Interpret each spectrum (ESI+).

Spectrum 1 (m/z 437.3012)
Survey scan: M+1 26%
84.0807|0.04 [C5H10N+]
86.0961|0.01
131.0865|0.02 [C10H11+]
133.1014|0.02 [C10H13+]
278.1748|0.01
308.2216|0.07 [C18H30NO3+]
376.2827|0.01
392.2793|0.38 [C23H38NO4+]
393.3072|0.01
437.3012|1.00 [precursor]
Interpretation: Ion formula probably C24H41N2O5+. This scan alone may not settle the call. Estimated probability 0.79. RT 499 s. CE 32.

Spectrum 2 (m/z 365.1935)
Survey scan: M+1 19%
110.0711|0.01
114.1031|0.01
218.8683|0.02
318.9204|0.01
321.2213|0.01
333.0815|0.01
334.0706|0.01
336.9302|0.03
347.1839|0.07 [C18H28NaO5+]
365.1941|1.00 [precursor]
Interpretation: Likely formula C18H30O6 ([M+Na]+, ion C18H30NaO6+). This scan alone may not settle the call. Estimated probability 0.78. RT 499 s. CE 32.
Ranked candidates for C18H30O6 [M+Na]+: 2,3-Dinor-6-keto-prostaglandin F1 a, CCCCCC(O)C=CC1C(O)CC(O)C1CC(=O)CCC(=O)O (0.25); 2,3-Dinor-TXB2 (LMFA03030003), CCCCCC(O)C=CC1OC(O)CC(O)C1CC=CCC(=O)O (0.06); other (0.69)

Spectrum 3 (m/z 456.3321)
60.0811|0.03 [C3H10N+]
72.0807|0.04 [C4H10N+]
81.0701|0.04 [C6H9+]
84.0439|0.02 [C4H6NO+]
84.0810|0.04 [C5H10N+]
110.0717|0.05
116.0338|0.04 [C4H6NO3+]
420.2280|0.02
438.2509|0.06
456.3322|1.00 [precursor]
Interpretation: Ion formula probably C25H46NO6+. The call may need more than this one scan. Estimated probability 0.76. The spectrum may be mixed. RT 500 s. CE 32.

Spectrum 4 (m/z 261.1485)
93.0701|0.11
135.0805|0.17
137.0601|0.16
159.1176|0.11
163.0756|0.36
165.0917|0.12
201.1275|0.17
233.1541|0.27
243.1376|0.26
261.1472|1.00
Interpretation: Losses from the precursor: H2O to 243.1376, CO to 233.1541, C2H4O2 to 201.1275. Candidate ion formulas, none certain: C16H21O3+ (71% of fragment height). Assuming C16H21O3+: fragment formulas: 243.1376 C16H19O2+, 233.1541 C15H21O2+, 201.1275 C14H17O+, 165.0917 C10H13O2+, 163.0756 C10H11O2+, 159.1176 C12H15+, 137.0601 C8H9O2+, 135.0805 C9H11O+, 93.0701 C7H9+. The spectrum may be mixed. RT 500 s. CE 32.

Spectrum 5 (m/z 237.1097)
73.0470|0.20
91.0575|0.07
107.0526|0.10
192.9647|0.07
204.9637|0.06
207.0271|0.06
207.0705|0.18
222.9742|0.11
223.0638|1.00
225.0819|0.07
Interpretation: Likely siloxane background ion. Estimated probability 0.95. The spectrum may be mixed. RT 501 s. CE 32.

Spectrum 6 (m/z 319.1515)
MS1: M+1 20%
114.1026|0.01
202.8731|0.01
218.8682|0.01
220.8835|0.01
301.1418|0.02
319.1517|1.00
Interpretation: Ion formula probably C16H24NaO5+. This scan alone may not settle the call. RT 501 s. CE 32.

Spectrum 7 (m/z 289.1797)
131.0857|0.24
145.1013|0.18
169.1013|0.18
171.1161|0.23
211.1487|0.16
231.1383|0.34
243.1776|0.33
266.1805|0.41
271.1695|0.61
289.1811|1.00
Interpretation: Losses from the precursor: H2O to 271.1695. Fragments with one fitting formula: 169.1013 C13H13+, 145.1013 C11H13+, 131.0857 C10H11+. The spectrum may be mixed. RT 501 s. CE 32.

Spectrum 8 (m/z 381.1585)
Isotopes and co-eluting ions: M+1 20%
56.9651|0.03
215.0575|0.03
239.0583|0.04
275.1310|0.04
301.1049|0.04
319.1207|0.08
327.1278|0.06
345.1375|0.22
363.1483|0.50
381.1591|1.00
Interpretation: Losses from the precursor: H2O to 363.1483, 2 H2O to 345.1375, 3 H2O to 327.1278. RT 501 s. CE 32.

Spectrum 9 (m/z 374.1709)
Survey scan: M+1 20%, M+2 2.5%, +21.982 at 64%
70.0653|0.16 [C4H8N+]
84.0444|0.04
116.0707|1.00 [C5H10NO2+]
120.0809|0.21 [C8H10N+]
186.0921|0.03
231.1131|0.21 [C13H15N2O2+]
259.1078|0.02
Interpretation: Tentatively O=C1CCC(C(=O)NC(Cc2ccccc2)C(=O)N2CCCC2C(=O)O)N1 or a related isomer (C19H23N3O5, [M+H]+). Estimated probability 0.62. RT 502 s. CE 32.
Ranked candidates: O=C1CCC(C(=O)NC(Cc2ccccc2)C(=O)N2CCCC2C(=O)O)N1 as [M+H]+ (0.62); Glu-Phe-Pro, NC(CCC(=O)O)C(=O)NC(Cc1ccccc1)C(=O)N1CCCC1C(=O)O as [M+H-H2O]+ (0.08); other (0.30)

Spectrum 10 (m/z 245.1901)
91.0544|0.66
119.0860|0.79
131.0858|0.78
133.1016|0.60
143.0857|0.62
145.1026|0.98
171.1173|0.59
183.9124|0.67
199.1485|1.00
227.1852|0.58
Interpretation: Losses from the precursor: C2H6O to 199.1485. Fragments with one fitting formula: 171.1173 C13H15+, 143.0857 C11H11+, 133.1016 C10H13+, 131.0858 C10H11+, 119.0860 C9H11+, 91.0544 C7H7+. Often a marker: 91.0544 (benzyl or tropylium); isomers are possible. The spectrum may be mixed. RT 503 s. CE 32.

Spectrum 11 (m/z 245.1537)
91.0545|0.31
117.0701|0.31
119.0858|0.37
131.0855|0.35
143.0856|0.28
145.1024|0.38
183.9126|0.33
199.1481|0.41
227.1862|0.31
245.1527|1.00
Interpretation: Losses from the precursor: CH2O2 to 199.1481. Fragments with one fitting formula: 143.0856 C11H11+, 131.0855 C10H11+, 119.0858 C9H11+, 117.0701 C9H9+, 91.0545 C7H7+. Often a marker: 91.0545 (benzyl or tropylium); isomers are possible. The spectrum may be mixed. RT 503 s. CE 32.

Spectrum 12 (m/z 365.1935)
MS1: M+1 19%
91.2910|0.01
130.9324|0.01
347.1828|0.04 [C18H28NaO5+]
365.1937|1.00 [precursor]
Interpretation: Likely formula C18H30O6 ([M+Na]+, ion C18H30NaO6+). This scan alone may not settle the call. Estimated probability 0.78. RT 504 s. CE 32.
Ranked candidates for C18H30O6 [M+Na]+: 2,3-Dinor-6-keto-prostaglandin F1 a, CCCCCC(O)C=CC1C(O)CC(O)C1CC(=O)CCC(=O)O (0.25); 2,3-Dinor-TXB2 (LMFA03030003), CCCCCC(O)C=CC1OC(O)CC(O)C1CC=CCC(=O)O (0.06); other (0.69)

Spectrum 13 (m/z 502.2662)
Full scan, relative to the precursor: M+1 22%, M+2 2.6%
135.0300|0.02
152.0569|1.00 [C5H6N5O+]
185.0968|0.02
201.1281|0.02
231.1379|0.02
297.1843|0.05 [C20H25O2+]
315.1953|0.13 [C20H27O3+]
333.2060|0.06 [C20H29O4+]
484.2557|0.08 [C25H34N5O5+]
502.2662|0.22 [precursor]
Interpretation: Ion formula probably C25H36N5O6+. Estimated probability 0.66. RT 504 s. CE 32.
Ranked candidates for C25H35N5O6 [M+H]+: O=C(CCCC=CCC1C(=O)CC(O)C1C=CC(O)CCCCCO)Nc1nc2[nH]cnc2c(=O)[nH]1 (in silico) (0.12); other (0.88)

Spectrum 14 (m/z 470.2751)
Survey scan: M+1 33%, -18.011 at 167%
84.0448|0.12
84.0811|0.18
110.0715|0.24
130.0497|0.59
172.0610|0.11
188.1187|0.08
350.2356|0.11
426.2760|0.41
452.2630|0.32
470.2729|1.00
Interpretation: Ion formula probably C24H40NO8+. This scan alone may not settle the call. RT 505 s. CE 32.

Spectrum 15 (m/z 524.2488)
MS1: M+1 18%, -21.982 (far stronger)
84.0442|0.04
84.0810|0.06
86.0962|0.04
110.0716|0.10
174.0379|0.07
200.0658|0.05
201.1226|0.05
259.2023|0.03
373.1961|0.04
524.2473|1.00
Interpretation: Fragments with one fitting formula: 110.0716 C5H8N3+, 86.0962 C5H12N+, 84.0810 C5H10N+, 84.0442 C4H6NO+. Often a marker: 110.0716 (histidine immonium), 86.0962 (leucine or isoleucine immonium), 84.0810 (lysine or pipecolate immonium); isomers are possible. RT 506 s. CE 32.

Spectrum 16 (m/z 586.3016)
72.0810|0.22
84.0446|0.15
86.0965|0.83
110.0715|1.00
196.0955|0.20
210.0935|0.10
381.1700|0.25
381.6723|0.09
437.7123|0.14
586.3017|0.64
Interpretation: Fragments with one fitting formula: 110.0715 C5H8N3+, 86.0965 C5H12N+, 84.0446 C4H6NO+, 72.0810 C4H10N+. Often a marker: 110.0715 (histidine immonium), 86.0965 (leucine or isoleucine immonium), 84.0446 (glutamate or glutamine fragment); isomers are possible. The spectrum may be mixed. RT 507 s. CE 32.

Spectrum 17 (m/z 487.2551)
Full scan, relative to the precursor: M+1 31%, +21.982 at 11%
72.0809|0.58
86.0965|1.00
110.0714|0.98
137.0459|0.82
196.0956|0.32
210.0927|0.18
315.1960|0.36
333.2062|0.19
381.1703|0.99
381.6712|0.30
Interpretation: Fragments with one fitting formula: 137.0459 C5H5N4O+, 110.0714 C5H8N3+, 86.0965 C5H12N+, 72.0809 C4H10N+. Often a marker: 110.0714 (histidine immonium), 86.0965 (leucine or isoleucine immonium); isomers are possible. Candidate ion formulas, none certain: C25H35N4O6+ (74% of fragment height). RT 507 s. CE 32.

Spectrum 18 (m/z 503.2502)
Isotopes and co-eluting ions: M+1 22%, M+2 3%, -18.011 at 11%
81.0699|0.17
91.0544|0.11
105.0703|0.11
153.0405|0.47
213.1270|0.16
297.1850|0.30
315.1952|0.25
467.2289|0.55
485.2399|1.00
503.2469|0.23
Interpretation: Losses from the precursor: H2O to 485.2399, 2 H2O to 467.2289. Candidate ion formulas, none certain: C25H35N4O7+ (96% of fragment height). The first would be C25H34N4O7 as [M+H]+. Assuming C25H35N4O7+: assigned ions: 485.2399 C25H33N4O6+, 467.2289 C25H31N4O5+, 315.1952 C20H27O3+, 297.1850 C20H25O2+, 213.1270 C15H17O+, 105.0703 C8H9+, 91.0544 C7H7+, 81.0699 C6H9+. RT 509 s. CE 32.

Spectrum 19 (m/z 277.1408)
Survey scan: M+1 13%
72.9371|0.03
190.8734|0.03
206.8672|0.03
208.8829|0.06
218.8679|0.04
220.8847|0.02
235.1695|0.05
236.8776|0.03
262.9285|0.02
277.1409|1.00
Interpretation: Likely inorganic or metal-containing ion. This scan alone may not settle the call. Estimated probability 0.78. RT 509 s. CE 32.

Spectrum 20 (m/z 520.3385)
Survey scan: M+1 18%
84.0809|0.14 [C5H10N+]
108.0811|0.03 [C7H10N+]
280.1656|0.05 [C14H22N3O3+]
294.1814|0.13 [C15H24N3O3+]
334.2379|0.10 [C20H32NO3+]
417.3108|0.02 [C25H41N2O3+]
418.2953|0.02 [C25H40NO4+]
463.3186|0.02 [C26H43N2O5+]
502.3289|0.02 [C28H44N3O5+]
520.3386|1.00 [precursor]
Interpretation: Ion formula probably C28H46N3O6+. Another ion of the same compound would help confirm this. Estimated probability 0.70. RT 509 s. CE 32.

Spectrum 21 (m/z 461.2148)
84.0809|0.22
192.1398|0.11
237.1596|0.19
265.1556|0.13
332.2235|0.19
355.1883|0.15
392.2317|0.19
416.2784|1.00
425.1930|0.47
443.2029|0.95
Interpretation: Losses from the precursor: 2 H2O to 425.1930. Fragments with one fitting formula: 84.0809 C5H10N+. Often a marker: 84.0809 (lysine or pipecolate immonium); isomers are possible. The spectrum may be mixed. RT 510 s. CE 32.

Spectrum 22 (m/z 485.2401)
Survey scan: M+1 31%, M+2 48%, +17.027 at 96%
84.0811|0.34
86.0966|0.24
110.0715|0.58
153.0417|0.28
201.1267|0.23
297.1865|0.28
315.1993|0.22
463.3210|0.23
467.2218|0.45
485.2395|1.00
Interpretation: Fragments with one fitting formula: 110.0715 C5H8N3+, 86.0966 C5H12N+, 84.0811 C5H10N+. Often a marker: 110.0715 (histidine immonium), 86.0966 (leucine or isoleucine immonium), 84.0811 (lysine or pipecolate immonium); isomers are possible. RT 510 s. CE 32.

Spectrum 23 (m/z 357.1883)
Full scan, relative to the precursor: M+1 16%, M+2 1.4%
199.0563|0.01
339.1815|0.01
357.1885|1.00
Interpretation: Ion formula probably C16H30NaO7+. This scan alone may not settle the call. RT 512 s. CE 32.

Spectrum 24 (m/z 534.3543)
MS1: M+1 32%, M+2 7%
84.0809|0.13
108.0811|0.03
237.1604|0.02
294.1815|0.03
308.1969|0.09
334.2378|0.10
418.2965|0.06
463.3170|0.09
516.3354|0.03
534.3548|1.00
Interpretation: Candidate ion formulas, none certain: C29H48N3O6+ (89% of fragment height). The first would be C29H47N3O6 as [M+H]+. Assuming C29H48N3O6+: fragments: 463.3170 C26H43N2O5+, 418.2965 C25H40NO4+, 334.2378 C20H32NO3+, 308.1969 C16H26N3O3+, 294.1815 C15H24N3O3+, 237.1604 C13H21N2O2+, 108.0811 C7H10N+, 84.0809 C5H10N+. RT 512 s. CE 32.

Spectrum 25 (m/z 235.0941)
55.0183|0.14 [C3H3O+]
67.0545|0.22 [C5H7+]
69.0700|0.12 [C5H9+]
81.0699|0.27 [C6H9+]
95.0493|0.37 [C6H7O+]
95.0854|0.12 [C7H11+]
97.0648|0.25 [C6H9O+]
147.1155|0.15
165.1280|0.39
235.0947|1.00 [precursor]
Interpretation: Ion formula probably C11H16NaO4+. The call may need more than this one scan. Estimated probability 0.71. The spectrum may be mixed. RT 513 s. CE 32.

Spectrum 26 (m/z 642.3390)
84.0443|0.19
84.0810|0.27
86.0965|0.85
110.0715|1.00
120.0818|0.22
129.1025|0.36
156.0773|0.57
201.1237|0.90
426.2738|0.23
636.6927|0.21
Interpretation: Fragments with one fitting formula: 156.0773 C6H10N3O2+, 129.1025 C6H13N2O+, 110.0715 C5H8N3+, 86.0965 C5H12N+, 84.0810 C5H10N+, 84.0443 C4H6NO+. Often a marker: 110.0715 (histidine immonium), 86.0965 (leucine or isoleucine immonium), 84.0810 (lysine or pipecolate immonium); isomers are possible. Candidate ion formulas, none certain: C34H48N3O9+ (80% of fragment height). The spectrum may be mixed. RT 515 s. CE 32.

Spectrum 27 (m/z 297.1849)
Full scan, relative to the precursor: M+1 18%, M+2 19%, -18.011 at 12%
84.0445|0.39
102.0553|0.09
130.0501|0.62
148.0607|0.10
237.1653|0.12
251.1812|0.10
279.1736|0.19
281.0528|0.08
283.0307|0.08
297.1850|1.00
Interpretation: Losses from the precursor: H2O to 279.1736. Fragments with one fitting formula: 84.0445 C4H6NO+. Often a marker: 84.0445 (glutamate or glutamine fragment); isomers are possible. RT 515 s. CE 32.

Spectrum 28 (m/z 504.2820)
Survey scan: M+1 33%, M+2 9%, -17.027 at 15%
110.0708|0.03
135.0302|0.02
152.0570|1.00 [C5H6N5O+]
159.1167|0.03
201.1266|0.02
299.2005|0.08 [C20H27O2+]
317.2134|0.05
468.2595|0.05 [C25H34N5O4+]
486.2720|0.17 [C25H36N5O5+]
504.2810|0.23 [precursor]
Interpretation: Likely formula C25H37N5O6 ([M+H]+, ion C25H38N5O6+). Likely class: Fatty Acyls. Estimated probability 0.78. RT 515 s. CE 32.
Ranked candidates for C25H37N5O6 [M+H]+: O=C(CCCCCCC1C(=O)CC(O)C1C=CC(O)CCCCCO)Nc1nc2[nH]cnc2c(=O)[nH]1 (in silico) (0.14); other (0.86)

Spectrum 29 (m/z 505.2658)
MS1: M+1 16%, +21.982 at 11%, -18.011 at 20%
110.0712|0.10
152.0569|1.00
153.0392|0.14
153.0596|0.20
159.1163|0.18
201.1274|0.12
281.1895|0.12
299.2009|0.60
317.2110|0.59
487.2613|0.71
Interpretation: Fragments with one fitting formula: 110.0712 C5H8N3+. RT 515 s. CE 32.

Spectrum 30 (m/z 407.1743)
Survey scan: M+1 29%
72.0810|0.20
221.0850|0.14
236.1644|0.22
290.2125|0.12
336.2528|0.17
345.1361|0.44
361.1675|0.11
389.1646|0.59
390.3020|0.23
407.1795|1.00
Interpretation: Losses from the precursor: H2O to 389.1646. Fragments with one fitting formula: 72.0810 C4H10N+. RT 515 s. CE 32.

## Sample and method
Source: Homo sapiens
Instrument: Thermo Q Exactive HF-X Orbitrap
Preparation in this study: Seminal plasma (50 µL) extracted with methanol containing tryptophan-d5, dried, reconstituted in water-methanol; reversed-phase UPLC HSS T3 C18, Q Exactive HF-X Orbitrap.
Sample metadata: birth outcome: Live birth; clinical group: low semen quality; material: seminal plasma; chromatography: Reversed phase; Acquity UPLC HSS T3 C18 (100 x 2.1mm, 1.8um)
Data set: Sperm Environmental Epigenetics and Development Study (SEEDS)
